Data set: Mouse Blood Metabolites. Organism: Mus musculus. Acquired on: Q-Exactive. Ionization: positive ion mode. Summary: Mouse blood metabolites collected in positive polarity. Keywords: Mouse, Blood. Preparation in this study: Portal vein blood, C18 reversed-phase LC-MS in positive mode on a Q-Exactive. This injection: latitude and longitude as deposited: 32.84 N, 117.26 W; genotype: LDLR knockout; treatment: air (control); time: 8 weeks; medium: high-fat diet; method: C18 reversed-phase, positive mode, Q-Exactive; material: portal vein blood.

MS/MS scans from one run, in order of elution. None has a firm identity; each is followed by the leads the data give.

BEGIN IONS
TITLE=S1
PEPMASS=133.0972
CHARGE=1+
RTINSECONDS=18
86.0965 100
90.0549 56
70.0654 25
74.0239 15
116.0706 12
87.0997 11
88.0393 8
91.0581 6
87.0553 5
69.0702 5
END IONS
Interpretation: Composition C5H13N2O2+; not identified further.

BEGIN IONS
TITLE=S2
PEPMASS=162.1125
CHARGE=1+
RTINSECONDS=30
162.1124 100 C7H16NO3+ precursor
103.0389 24 C4H7O3+ (loss of C3H9N)
60.0812 19 C3H10N+
85.0284 7 C4H5O2+ (loss of C3H11NO)
58.0655 7 C3H8N+
117.0547 6 C5H9O3+ (loss of C2H7N)
102.0913 6 C5H12NO+ (loss of C2H4O2)
62.9821 5
145.0319 5
98.0601 5 C5H8NO+ (loss of C2H8O2)
99.0440 4 C5H7O2+ (loss of C2H9NO)
116.0707 3 C5H10NO2+ (loss of C2H6O)
83.0492 3 C5H7O+ (loss of C2H9NO2)
83.0128 3 C4H3O2+ (loss of C3H13NO)
END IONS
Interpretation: Composition C7H16NO3+; not identified further. A better scan would help confirm this.

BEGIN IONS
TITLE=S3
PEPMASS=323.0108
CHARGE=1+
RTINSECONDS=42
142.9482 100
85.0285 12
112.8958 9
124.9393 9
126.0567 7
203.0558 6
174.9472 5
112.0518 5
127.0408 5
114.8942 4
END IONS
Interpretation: Precursor loses C6H12O6 to 142.9482. By mass alone: 85.0285 C4H5O2+.

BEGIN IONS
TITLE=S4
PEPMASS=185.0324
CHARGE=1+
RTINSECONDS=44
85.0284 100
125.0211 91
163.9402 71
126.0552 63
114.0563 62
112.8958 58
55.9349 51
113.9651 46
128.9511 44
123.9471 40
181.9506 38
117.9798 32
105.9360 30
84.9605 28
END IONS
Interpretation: Best ion formula, uncertain: C5H10KN2O3+. This ion alone may not settle the call. Much of the strong signal is not assigned to this ion.

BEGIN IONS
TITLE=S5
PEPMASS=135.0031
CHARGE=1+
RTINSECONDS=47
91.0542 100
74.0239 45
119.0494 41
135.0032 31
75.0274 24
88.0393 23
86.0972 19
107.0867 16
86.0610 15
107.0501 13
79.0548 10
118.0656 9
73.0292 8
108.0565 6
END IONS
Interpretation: No annotation.

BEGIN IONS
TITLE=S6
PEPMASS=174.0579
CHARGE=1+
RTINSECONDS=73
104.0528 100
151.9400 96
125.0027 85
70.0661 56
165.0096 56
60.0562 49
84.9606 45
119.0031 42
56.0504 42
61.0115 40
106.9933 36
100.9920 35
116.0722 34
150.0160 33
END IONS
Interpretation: Best ion formula, uncertain: C7H12NO2S+. A better scan would help confirm this. Much of the strong signal is not assigned to this ion.

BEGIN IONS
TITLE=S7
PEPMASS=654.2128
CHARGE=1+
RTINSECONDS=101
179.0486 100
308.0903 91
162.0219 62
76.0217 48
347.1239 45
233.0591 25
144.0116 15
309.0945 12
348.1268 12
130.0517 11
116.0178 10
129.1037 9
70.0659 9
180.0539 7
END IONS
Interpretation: By mass alone: 70.0659 C4H8N+.

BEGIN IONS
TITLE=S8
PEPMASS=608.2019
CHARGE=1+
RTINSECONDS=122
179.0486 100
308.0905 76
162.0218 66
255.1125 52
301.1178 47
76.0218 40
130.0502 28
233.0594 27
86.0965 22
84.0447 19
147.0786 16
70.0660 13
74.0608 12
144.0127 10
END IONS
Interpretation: By mass alone: 130.0502 C5H8NO3+, 86.0965 C5H12N+, 84.0447 C4H6NO+, 74.0608 C3H8NO+, 70.0660 C4H8N+. Possible markers: 86.0965 (leucine or isoleucine immonium), 84.0447 (glutamate or glutamine fragment).

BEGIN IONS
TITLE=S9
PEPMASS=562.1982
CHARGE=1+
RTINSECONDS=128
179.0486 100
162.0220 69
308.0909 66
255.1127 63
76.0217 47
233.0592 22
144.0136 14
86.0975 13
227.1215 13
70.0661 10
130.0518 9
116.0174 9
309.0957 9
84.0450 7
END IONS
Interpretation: By mass alone: 86.0975 C5H12N+, 84.0450 C4H6NO+, 70.0661 C4H8N+.

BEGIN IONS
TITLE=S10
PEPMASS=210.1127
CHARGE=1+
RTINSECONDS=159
178.0864 100 C10H12NO2+ (loss of CH4O)
148.0758 26 C9H10NO+ (loss of C2H6O2)
179.0898 16
194.0100 6
167.9938 5
210.1153 5
146.0619 5
END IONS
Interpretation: Best ion formula, uncertain: C11H16NO3+. This spectrum alone may not be enough to confirm it.

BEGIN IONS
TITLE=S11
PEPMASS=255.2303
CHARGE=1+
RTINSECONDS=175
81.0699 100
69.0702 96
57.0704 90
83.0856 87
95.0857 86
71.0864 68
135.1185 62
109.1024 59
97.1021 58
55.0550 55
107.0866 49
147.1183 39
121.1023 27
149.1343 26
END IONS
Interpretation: By mass alone: 95.0857 C7H11+, 83.0856 C6H11+, 81.0699 C6H9+, 69.0702 C5H9+, 55.0550 C4H7+.

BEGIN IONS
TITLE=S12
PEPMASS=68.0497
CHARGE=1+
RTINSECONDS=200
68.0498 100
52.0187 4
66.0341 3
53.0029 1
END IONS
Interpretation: C4H6N+; most likely C4H5N as [M+H]+. No structure assigned.

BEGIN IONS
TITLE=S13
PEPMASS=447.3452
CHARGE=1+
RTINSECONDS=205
85.0285 100 C4H5O2+
60.0812 34
81.0699 26 C6H9+
93.0699 23 C7H9+
184.0761 22
67.0551 19 C5H7+
95.0863 14 C7H11+
86.0325 8
121.1024 7
79.0549 7 C6H7+
107.0865 7 C8H11+
133.1023 6 C10H13+
105.0707 5 C8H9+
144.1035 5
END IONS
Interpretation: Best ion formula, uncertain: C28H47O4+. A better scan would help confirm this.

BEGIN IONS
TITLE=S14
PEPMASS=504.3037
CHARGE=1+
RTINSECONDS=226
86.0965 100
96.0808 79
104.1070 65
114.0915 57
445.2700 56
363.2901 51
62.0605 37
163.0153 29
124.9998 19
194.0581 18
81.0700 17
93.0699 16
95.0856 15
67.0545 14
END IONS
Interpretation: By mass alone: 104.1070 C5H14NO+, 96.0808 C6H10N+, 95.0856 C7H11+, 93.0699 C7H9+, 86.0965 C5H12N+, 81.0700 C6H9+, 67.0545 C5H7+, 62.0605 C2H8NO+. Possible markers: 104.1070 (choline).

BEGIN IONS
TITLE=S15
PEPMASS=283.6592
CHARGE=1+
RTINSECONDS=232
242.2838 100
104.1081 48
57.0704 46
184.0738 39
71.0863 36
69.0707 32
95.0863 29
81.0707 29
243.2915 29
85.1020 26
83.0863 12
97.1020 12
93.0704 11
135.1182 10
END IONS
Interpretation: By mass alone: 83.0863 C6H11+, 81.0707 C6H9+, 71.0863 C5H11+, 69.0707 C5H9+, 57.0704 C4H9+.
